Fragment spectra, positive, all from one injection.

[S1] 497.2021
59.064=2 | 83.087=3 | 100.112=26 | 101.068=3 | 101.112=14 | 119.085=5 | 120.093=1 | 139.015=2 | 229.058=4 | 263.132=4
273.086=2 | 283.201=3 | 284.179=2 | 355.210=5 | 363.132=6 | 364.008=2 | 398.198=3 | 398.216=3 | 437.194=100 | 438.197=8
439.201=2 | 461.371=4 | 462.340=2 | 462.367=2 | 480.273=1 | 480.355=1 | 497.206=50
Small ions: 119.085 C9H11+, 100.112 C6H14N+. Eluted at 52 s.

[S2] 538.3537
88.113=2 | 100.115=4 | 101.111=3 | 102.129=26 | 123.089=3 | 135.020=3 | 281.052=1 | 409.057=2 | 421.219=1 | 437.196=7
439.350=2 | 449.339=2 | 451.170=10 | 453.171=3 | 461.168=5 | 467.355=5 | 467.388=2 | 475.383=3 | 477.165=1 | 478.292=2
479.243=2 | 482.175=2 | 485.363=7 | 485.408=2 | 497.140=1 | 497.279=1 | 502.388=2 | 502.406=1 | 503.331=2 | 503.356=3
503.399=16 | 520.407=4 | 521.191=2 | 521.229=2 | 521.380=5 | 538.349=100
Small ions: 102.129 C6H16N+, 88.113 C5H14N+. Eluted at 57 s.

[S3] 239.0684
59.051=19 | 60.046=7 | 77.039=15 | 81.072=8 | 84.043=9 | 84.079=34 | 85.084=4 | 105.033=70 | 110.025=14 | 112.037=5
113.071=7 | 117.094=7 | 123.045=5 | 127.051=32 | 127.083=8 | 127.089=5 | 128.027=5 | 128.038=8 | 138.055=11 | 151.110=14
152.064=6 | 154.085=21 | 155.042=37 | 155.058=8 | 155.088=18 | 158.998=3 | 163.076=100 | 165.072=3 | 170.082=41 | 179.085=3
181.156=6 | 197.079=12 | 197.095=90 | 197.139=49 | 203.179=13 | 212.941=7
Mass differences fit C5H7NO3 to 110.025. Small ions: 113.071 C5H9N2O+, 77.039 C6H5+, 60.046 C2H6NO+. Eluted at 63 s.

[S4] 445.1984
59.062=5 | 88.114=1 | 107.088=1 | 119.084=1 | 120.092=1 | 121.089=1 | 133.065=5 C9H9O+ | 273.148=13 | 325.174=1 | 385.177=1 C24H26NaO3+
392.320=1 | 409.311=2 | 427.285=1 | 428.201=2 | 428.224=3 | 428.252=1 | 428.313=3 | 428.365=1 | 429.084=2 | 445.200=100 C26H30NaO5+ (precursor)
Ion C26H30NaO5+, likely [M+Na]+ of C26H30O5; structure open. This ion alone may not settle the call. Eluted at 72 s.

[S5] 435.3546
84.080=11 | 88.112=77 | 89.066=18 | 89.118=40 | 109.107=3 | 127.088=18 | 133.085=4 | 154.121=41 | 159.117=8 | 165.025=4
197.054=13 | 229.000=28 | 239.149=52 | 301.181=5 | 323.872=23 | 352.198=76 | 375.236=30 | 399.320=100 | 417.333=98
Small ions: 159.117 C12H15+, 127.088 C6H11N2O+, 88.112 C5H14N+. Eluted at 155 s.

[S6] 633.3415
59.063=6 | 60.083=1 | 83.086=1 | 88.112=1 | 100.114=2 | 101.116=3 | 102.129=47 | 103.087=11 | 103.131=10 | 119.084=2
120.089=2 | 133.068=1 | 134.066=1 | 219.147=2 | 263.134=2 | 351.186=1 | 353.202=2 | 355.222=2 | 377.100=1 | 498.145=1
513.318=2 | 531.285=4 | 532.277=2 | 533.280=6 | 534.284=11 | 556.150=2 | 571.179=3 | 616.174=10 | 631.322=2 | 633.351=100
Small ions: 103.087 C4H11N2O+, 102.129 C6H16N+. Eluted at 167 s.

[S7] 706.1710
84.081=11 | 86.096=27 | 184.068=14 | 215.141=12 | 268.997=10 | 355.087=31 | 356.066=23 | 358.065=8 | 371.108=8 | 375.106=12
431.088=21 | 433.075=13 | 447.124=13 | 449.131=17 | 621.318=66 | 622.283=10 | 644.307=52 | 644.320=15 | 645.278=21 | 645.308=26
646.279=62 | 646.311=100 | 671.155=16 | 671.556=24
Small ions: 86.096 C5H12N+, 84.081 C5H10N+. Commonly read as 86.096 (leucine or isoleucine immonium), though other structures fit. Eluted at 282 s.

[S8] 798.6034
184.074=15 C5H15NO4P+ | 184.103=1 | 185.075=1 | 186.086=1 | 391.286=2 C24H39O4+ | 528.324=1 | 613.545=4 | 739.452=8 | 785.570=1 | 798.599=100 C45H85NO8P+ (precursor)
Best ion formula, uncertain: C45H85NO8P+. Eluted at 370 s.

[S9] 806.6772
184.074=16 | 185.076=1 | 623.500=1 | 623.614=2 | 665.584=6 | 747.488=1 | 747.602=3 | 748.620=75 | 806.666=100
Tentatively the lipid SM 40:0;O3 (C45H93N2O7P, [M+H]+). The selected precursor is its M+1 isotope peak. Eluted at 447 s.

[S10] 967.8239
88.110=1 | 184.073=12 C5H15NO4P+ | 683.560=1 | 685.552=2 C40H78O6P+ | 685.577=1 | 711.542=1 C40H76N2O6P+ | 711.593=1 | 907.571=1 | 949.776=1 | 967.814=100 C57H112N2O7P+ (precursor)
Best ion formula, uncertain: C57H112N2O7P+. Eluted at 542 s.

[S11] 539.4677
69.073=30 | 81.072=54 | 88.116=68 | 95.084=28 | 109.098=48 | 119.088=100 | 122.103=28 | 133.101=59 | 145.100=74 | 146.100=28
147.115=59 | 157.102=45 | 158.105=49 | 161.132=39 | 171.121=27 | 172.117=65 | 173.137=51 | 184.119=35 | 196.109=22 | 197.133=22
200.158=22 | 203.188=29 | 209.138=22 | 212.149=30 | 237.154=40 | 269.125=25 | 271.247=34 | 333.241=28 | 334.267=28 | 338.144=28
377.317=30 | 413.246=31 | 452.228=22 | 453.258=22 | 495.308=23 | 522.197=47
Small ions: 161.132 C12H17+, 157.102 C12H13+, 133.101 C10H13+. Eluted at 578 s.

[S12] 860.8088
263.237=4 | 265.253=2 | 299.259=1 | 313.274=2 | 337.273=2 | 339.289=9 C21H39O3+ | 537.489=1 | 549.486=1 | 561.487=95 C36H65O4+ | 563.503=100 C36H67O4+
565.520=9 C36H69O4+ | 573.486=14 | 575.503=47 C37H67O4+ | 577.519=13 C37H69O4+ | 578.586=2 | 587.503=52 | 589.518=15 C38H69O4+ | 591.534=2 | 601.518=78 | 603.534=52 C39H71O4+
825.733=4 | 842.826=1 | 843.743=22 | 858.018=3
Best ion formula, uncertain: C55H106NO5+. Eluted at 617 s.

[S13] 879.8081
549.486=1 | 550.490=3 | 576.505=1 | 577.510=4 C36H67NO4+• | 578.517=7 C36H68NO4+ | 579.527=13 | 580.532=11 C36H70NO4+ | 581.544=2 | 582.546=2 C36H72NO4+ | 603.532=1 C34H71N2O6+
604.530=2 | 604.554=1 C35H74NO6+ | 605.538=8 C38H71NO4+• | 606.546=8 C38H72NO4+ | 607.568=2 C39H75O4+ | 608.569=2 | 634.587=2 | 862.781=1 C54H104NO6+ | 876.983=1 | 879.811=100 C54H107N2O6+ (precursor)
Best ion formula, uncertain: C54H107N2O6+. This ion alone may not settle the call. Eluted at 638 s.

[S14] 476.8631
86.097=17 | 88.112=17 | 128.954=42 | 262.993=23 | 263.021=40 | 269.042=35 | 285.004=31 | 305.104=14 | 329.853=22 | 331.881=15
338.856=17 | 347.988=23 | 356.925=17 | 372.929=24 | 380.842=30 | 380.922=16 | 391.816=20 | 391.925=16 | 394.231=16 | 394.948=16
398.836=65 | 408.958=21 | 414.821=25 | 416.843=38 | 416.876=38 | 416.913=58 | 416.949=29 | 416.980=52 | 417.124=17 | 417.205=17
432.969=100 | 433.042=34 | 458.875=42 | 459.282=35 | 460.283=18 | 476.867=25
Mass differences fit C2H4O2 to 416.843. Small ions: 88.112 C5H14N+, 86.097 C5H12N+. Commonly read as 86.097 (leucine or isoleucine immonium), though other structures fit. Eluted at 762 s.

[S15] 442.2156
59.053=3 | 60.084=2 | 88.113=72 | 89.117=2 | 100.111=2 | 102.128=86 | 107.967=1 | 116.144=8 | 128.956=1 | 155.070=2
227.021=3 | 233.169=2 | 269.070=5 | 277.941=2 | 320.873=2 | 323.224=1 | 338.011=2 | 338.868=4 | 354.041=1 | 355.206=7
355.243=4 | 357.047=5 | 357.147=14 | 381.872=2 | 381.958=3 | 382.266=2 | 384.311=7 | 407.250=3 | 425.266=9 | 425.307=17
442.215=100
Small ions: 116.144 C7H18N+, 102.128 C6H16N+. Eluted at 825 s.

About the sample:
Organism or sample type: Homo sapiens
Clinical group: scleroderma with PAH
Treatment: rest
Material: plasma
Method: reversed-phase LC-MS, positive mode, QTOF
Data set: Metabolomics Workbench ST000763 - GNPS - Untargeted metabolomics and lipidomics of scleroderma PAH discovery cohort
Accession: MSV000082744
